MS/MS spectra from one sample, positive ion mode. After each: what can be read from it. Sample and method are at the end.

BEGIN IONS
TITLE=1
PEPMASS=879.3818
145.0299 6 C9H5O2+
177.0554 100 C10H9O3+
178.0585 12
248.1270 6
265.1537 4
323.0908 28
324.0975 6 C17H14N3O4+
411.1902 12
412.1922 4
437.1686 6
439.1857 40
440.1880 9
587.2416 6
615.2322 21
616.2342 9
END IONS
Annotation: C48H55N4O12+; most likely C48H54N4O12 as [M+H]+. No structure assigned. Estimated probability 0.74. RT = 4.1 min

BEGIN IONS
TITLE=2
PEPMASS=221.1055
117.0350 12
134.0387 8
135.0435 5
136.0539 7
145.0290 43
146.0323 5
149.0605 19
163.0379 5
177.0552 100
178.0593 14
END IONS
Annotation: Likely calcium adduct ion: CaC6H19N3O3+. Estimated probability 0.62. RT = 3.7 min

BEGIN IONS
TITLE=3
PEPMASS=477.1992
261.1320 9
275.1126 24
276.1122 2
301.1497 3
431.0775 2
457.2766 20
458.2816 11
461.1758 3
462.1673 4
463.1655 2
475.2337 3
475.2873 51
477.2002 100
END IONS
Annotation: Ion formula probably C25H30N2NaO6+. This ion alone may not settle the call. RT = 3.9 min

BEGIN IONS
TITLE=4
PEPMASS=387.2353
173.0807 1 C8H13O4+
187.0579 8 C6H12NaO5+
329.2274 3
351.2114 2
369.2238 23 C18H34NaO6+ loss of H2O
370.2298 4
387.2347 100 C18H36NaO7+ precursor
END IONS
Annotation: C18H36NaO7+; most likely C18H36O7 as [M+Na]+. No structure assigned. Class: Fatty Acyls. This scan alone may not settle the call. Estimated probability 0.92. RT = 3.8 min.
Chance of each structure for C18H36O7 [M+Na]+: [(2R,3R,4R,5S)-2,3,4,5,6-pentahydroxyhexyl] dodecanoate, CCCCCCCCCCCC(=O)OCC(O)C(O)C(O)C(O)CO 14% | CCCCCCCCCCCC(=O)OC(CO)C(O)C(O)C(O)CO 13% | CCCCCCCCCCCC(=O)OC(C(O)CO)C(O)C(O)CO 5% | not listed 68%

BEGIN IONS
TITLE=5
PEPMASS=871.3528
137.0602 2 C8H9O2+
147.0428 3 C7H8NaO2+
167.0725 1
177.0567 17
291.1341 11
325.1078 2
353.1342 2
409.1244 2
417.1639 2
565.2056 5
581.2269 2
593.2026 3
611.2342 2
637.2133 1
673.3340 1
681.2984 2
855.3156 1
871.3559 100 C47H52N4NaO11+ precursor
END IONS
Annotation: C47H52N4NaO11+; most likely C47H52N4O11 as [M+Na]+. No structure assigned. This ion alone may not settle the call. Estimated probability 0.72. RT = 4.4 min

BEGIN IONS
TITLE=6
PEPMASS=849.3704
147.0445 60 C9H7O2+
177.0553 100 C10H9O3+
218.1185 10 C13H16NO2+
235.1437 45 C13H19N2O2+
261.1243 49 C14H17N2O3+
262.1275 10
265.1562 30 C14H21N2O3+
291.1350 55 C15H19N2O4+
325.1068 79
326.1116 16
351.0874 61
352.0929 12
413.2062 12
439.1877 54 C24H27N2O6+
440.1869 18
673.3262 17
703.3339 11
849.3757 12 C47H53N4O11+ precursor
END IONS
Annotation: C47H53N4O11+; most likely C47H52N4O11 as [M+H]+. No structure assigned. Estimated probability 0.78. RT = 4.4 min

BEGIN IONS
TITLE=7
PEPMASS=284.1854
112.9743 4
123.1134 14
126.0527 6
127.0341 8
135.1187 6
139.0504 5
143.0950 12
145.0516 25 C9H7NO+•
170.0861 5
179.0145 7
202.1087 100 C9H16NO4+ loss of C6H10
203.1113 8
204.0902 6
228.1412 6
229.0202 5
243.0527 6
245.1490 17
282.2708 5
END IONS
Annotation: Ion formula probably C15H26NO4+. Estimated probability 0.81. RT = 4.2 min

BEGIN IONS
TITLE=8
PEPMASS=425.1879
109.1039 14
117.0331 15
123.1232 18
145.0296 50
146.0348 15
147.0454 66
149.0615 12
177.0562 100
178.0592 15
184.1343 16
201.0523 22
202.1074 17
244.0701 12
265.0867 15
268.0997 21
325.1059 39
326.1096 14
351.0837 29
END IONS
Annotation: Unassigned. RT = 4.3 min

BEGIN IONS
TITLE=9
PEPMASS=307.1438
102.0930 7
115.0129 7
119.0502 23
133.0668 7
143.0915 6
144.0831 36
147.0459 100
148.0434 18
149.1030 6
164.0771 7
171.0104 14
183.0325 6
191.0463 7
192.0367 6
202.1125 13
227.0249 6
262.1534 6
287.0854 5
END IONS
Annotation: Ion formula C19H19N2O2+; adduct and structure open. This scan alone may not settle the call. Some main peaks are unassigned, so the spectrum may be mixed. RT = 4.2 min

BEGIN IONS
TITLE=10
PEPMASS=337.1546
102.0923 5 C5H12NO+
117.0359 10
117.0752 6
127.0293 4
144.0810 10 C10H10N+ loss of C10H11NO3
145.0294 67 C9H5O2+ loss of C11H16N2O
145.0896 4
146.0324 5
149.0605 15 C9H9O2+ loss of C11H12N2O
154.0793 5
177.0554 100 C10H9O3+ loss of C10H12N2
178.0592 17
186.1357 4
202.1029 10
217.0622 5 C11H9N2O3+ loss of C9H12
221.0702 4
232.0834 4
264.0881 6
END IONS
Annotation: Tentatively COc1cc(C=CC(=O)NCCc2c[nH]c3ccccc23)ccc1O (C20H20N2O3, [M+H]+). Estimated probability 0.58. RT = 4.4 min.
Chance of each structure for C20H20N2O3 [M+H]+: COc1cc(C=CC(=O)NCCc2c[nH]c3ccccc23)ccc1O 58% | COc1cc(C=CC(=O)NCCc2cc3ccccc3[nH]2)ccc1O 4% | not listed 38%

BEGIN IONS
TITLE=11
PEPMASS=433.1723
145.0281 11 C9H5O2+
147.0429 5 C7H8NaO2+
160.9918 3
177.0526 4 C8H10NaO3+
195.0766 3 C9H11N2O3+
200.0910 4 C7H15NNaO4+
202.1055 4 C7H17NNaO4+
210.0681 3 C14H10O2+•
233.0627 3
247.0872 3 C16H11N2O+ loss of C7H15NaO4
253.1658 3
267.1638 4 C18H21NO+•
316.0740 4
332.1558 3
415.2845 5
418.1429 4
431.2607 3
433.1745 100 C23H26N2NaO5+ precursor
END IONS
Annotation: Tentatively COc1cc(C=CC(=O)NCCCCNC(=O)C=Cc2ccc(O)cc2)ccc1O (C23H26N2O5, [M+Na]+). This ion alone may not settle the call. Estimated probability 0.66. RT = 3.7 min

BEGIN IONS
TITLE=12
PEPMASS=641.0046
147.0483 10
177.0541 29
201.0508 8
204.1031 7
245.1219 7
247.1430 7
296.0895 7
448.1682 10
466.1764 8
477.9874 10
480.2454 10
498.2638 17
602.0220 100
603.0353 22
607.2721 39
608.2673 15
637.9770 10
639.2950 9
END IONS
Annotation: Unassigned. RT = 4.2 min

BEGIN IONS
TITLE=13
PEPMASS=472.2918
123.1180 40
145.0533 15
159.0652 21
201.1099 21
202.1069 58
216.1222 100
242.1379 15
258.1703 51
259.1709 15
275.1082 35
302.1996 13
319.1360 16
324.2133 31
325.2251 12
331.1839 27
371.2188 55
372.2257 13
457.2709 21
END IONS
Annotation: By mass alone: 123.1180 C9H15+. RT = 4.3 min

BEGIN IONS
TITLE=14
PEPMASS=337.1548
117.0349 17 C8H5O+
144.0800 11
145.0291 89 C9H5O2+ loss of C11H16N2O
146.0347 4
149.0606 16 C9H9O2+ from *C=Cc1ccc(O)c(OC)c1
177.0555 100 C10H9O3+ feruloyl acylium
178.0603 15
202.1070 7
331.2123 4
END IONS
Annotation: [M+H]+ of C20H20N2O3, probably COc1cc(C=CC(=O)NCCc2c[nH]c3ccccc23)ccc1O. Estimated probability 0.73. RT = 4.3 min.
Chance of each structure for C20H20N2O3 [M+H]+: COc1cc(C=CC(=O)NCCc2c[nH]c3ccccc23)ccc1O 73% | not listed 27%

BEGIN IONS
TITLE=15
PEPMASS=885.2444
145.0343 4
147.0447 4 C9H7O2+
169.0533 4
177.0544 42 C10H9O3+
178.0555 4
199.0309 3
343.0770 48
344.0791 9
351.0888 6
385.0905 8
403.0988 3
433.0874 3
579.1532 9
580.1545 5
597.1619 8
598.1526 5
825.2312 4 C40H41O19+ loss of H5NaO2
885.2427 100 C40H46NaO21+ precursor
END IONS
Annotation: [M+Na]+ of C40H46O21: COc1cc(C=CC(=O)OCC2OC(COC(C)=O)(OC3OC(COC(C)=O)C(OC(C)=O)C(O)C3OC(C)=O)C(OC(=O)C=Cc3ccc(O)c(OC)c3)C2O)ccc1O, or an isomer much like it. Class: Carboxylic acids and derivatives. This scan alone may not settle the call. Estimated probability 0.90. RT = 4.7 min.
Chance of each structure for C40H46O21 [M+Na]+: COc1cc(C=CC(=O)OCC2OC(COC(C)=O)(OC3OC(COC(C)=O)C(OC(C)=O)C(O)C3OC(C)=O)C(OC(=O)C=Cc3ccc(O)c(OC)c3)C2O)ccc1O 16% | COc1cc(C=CC(=O)OCC2OC(COC(C)=O)(OC3OC(COC(C)=O)C(O)C(OC(C)=O)C3OC(C)=O)C(OC(=O)C=Cc3ccc(O)c(OC)c3)C2O)ccc1O 9% | COc1cc(C=CC(=O)OCC2OC(COC(C)=O)(OC3OC(COC(C)=O)C(OC(C)=O)C(OC(C)=O)C3O)C(OC(=O)C=Cc3ccc(O)c(OC)c3)C2O)ccc1O 5% | COc1cc(C=CC(=O)OCC2OC(CO)(OC3OC(COC(C)=O)C(OC(C)=O)C(O)C3OC(C)=O)C(OC(=O)C=Cc3ccc(OC(C)=O)c(OC)c3)C2O)ccc1O (in silico) 4% | not listed 66%

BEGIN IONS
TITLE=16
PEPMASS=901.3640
145.0289 1 C9H5O2+
177.0556 8 C10H9O3+
178.0579 2
291.1318 1
325.1098 2
351.0815 1
413.2072 1
439.1909 1
440.1886 1
441.1992 1
463.1969 1
589.2574 1
595.2000 1
609.2023 1
703.3476 1
886.3344 1
899.3528 3
901.3645 100 C48H54N4NaO12+ precursor
END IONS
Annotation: Ion formula probably C48H54N4NaO12+. This ion alone may not settle the call. Estimated probability 0.72. RT = 4.1 min

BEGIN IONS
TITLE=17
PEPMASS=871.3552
146.0587 1 C7H9NNaO+
147.0429 2 C7H8NaO2+
149.0617 1
177.0550 6 C10H9O3+
181.0503 3
205.0473 3
253.1435 2
321.0634 1
353.1001 4
365.1091 3
385.1200 1
441.1993 1
492.1100 1
581.2290 3
595.2161 3
611.2250 2
637.2219 1
871.3542 100 C47H52N4NaO11+ precursor
END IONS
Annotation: Ion formula probably C47H52N4NaO11+. This ion alone may not settle the call. Estimated probability 0.57. RT = 4.3 min

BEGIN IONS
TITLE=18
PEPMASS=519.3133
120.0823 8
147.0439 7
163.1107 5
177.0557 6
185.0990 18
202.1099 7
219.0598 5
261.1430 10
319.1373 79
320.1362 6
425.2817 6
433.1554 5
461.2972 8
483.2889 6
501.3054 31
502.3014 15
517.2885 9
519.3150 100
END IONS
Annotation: Mass differences fit H2O to 501.3054. By mass alone: 120.0823 C8H10N+. RT = 4.0 min

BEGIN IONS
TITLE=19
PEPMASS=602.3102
144.0111 9 C5H6NO2S+
155.0896 33 C9H15S+
157.0854 15
162.0240 47
175.0990 16 C11H13NO+•
179.0497 100
181.0570 9
215.0730 11
231.2099 17
233.0601 33
277.2149 75 C13H29N2O4+
278.2201 17
295.2248 14 C13H31N2O5+
308.0895 12 C13H14N3O6+
370.2406 22
455.2545 26 C26H35N2O5+ loss of C2H13NO4S
473.2675 13
527.2772 10 C26H43N2O7S+ loss of C2H5NO2
END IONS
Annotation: C28H48N3O9S+; most likely C28H47N3O9S as [M+H]+. No structure assigned. Class: Carboxylic acids and derivatives. Estimated probability 0.81. RT = 4.6 min

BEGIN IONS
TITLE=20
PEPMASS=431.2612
123.1201 2
145.0294 4 C9H5O2+
177.0567 4
202.1105 3
217.1062 11 C8H18NaO5+
218.1115 2
231.0845 13 C8H16NaO6+
357.1846 1
373.2555 3 C18H38NaO6+ loss of C2H2O2
395.2391 4
396.2482 1
413.2516 27 C20H38NaO7+ loss of H2O
414.2522 4
415.2541 1
431.2612 100 C20H40NaO8+ precursor
END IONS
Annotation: C20H40NaO8+; most likely C20H40O8 as [M+Na]+. No structure assigned. This scan alone may not settle the call. Estimated probability 0.92. RT = 3.9 min

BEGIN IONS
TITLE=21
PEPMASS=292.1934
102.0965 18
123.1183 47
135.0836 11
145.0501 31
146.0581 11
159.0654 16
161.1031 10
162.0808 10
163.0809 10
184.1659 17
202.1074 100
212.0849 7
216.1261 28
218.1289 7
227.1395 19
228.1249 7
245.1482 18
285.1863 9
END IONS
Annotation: By mass alone: 123.1183 C9H15+. RT = 4.6 min

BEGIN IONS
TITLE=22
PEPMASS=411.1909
117.0353 5
145.0299 41 C9H5O2+
147.0447 40 C9H7O2+ coumaroyl acylium
149.0607 4 C9H9O2+
177.0551 100 C10H9O3+ feruloyl acylium
178.0581 11
218.1185 4 C13H16NO2+ from *CCCCNC(=O)C=Cc1ccc(O)cc1
235.1441 7 C13H19N2O2+ from *NCCCCNC(=O)C=Cc1ccc(O)cc1
265.1537 4
END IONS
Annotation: [M+H]+ of C23H26N2O5, probably COc1cc(C=CC(=O)NCCCCNC(=O)C=Cc2ccc(O)cc2)ccc1O. Class: Cinnamic acids and derivatives. Estimated probability 0.72. RT = 3.8 min.
Chance of each structure for C23H26N2O5 [M+H]+: COc1cc(C=CC(=O)NCCCCNC(=O)C=Cc2ccc(O)cc2)ccc1O 72% | Coumaroyl feruloylputrescine, COc1cc(C=CC(=O)N(CCCCN)C(=O)C=Cc2ccc(O)cc2)ccc1O 4% | not listed 24%

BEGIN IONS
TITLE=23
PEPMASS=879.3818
145.0295 11 C9H5O2+
177.0547 100 C10H9O3+
178.0590 12
248.1269 5
323.0903 19 C14H15N2O7+
411.1933 9 C23H27N2O5+
412.1959 4
422.1581 6
439.1870 44
440.1906 11
615.2355 18
616.2428 5
END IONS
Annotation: C48H55N4O12+; most likely C48H54N4O12 as [M+H]+. No structure assigned. Estimated probability 0.73. RT = 4.1 min

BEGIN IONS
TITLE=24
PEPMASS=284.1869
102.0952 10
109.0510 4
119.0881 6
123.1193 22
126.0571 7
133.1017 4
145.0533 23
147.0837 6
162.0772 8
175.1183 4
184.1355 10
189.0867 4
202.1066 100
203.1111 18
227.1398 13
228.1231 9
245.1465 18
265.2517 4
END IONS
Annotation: Ion formula probably C15H26NO4+. This scan alone may not settle the call. RT = 3.9 min

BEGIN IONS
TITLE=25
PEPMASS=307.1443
119.0505 19 C8H7O+ loss of C11H12N2O
144.0826 23
147.0451 100 C9H7O2+ loss of C10H12N2
148.0474 11
END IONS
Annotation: Tentatively O=C(C=Cc1ccc(O)cc1)NCCc1c[nH]c2ccccc12 (C19H18N2O2, [M+H]+). Class: Indoles and derivatives. Estimated probability 0.57. RT = 4.3 min.
Chance of each structure for C19H18N2O2 [M+H]+: O=C(C=Cc1ccc(O)cc1)NCCc1c[nH]c2ccccc12 57% | O=C(C=Cc1ccc(O)cc1)NCCc1cc2ccccc2[nH]1 3% | not listed 40%

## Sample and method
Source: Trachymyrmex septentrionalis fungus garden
Instrument: maXis
Run details: material: fungus garden; method: C18 reversed phase, ESI positive, maXis Q-TOF; extract: dichloromethane:methanol 2:1
Project: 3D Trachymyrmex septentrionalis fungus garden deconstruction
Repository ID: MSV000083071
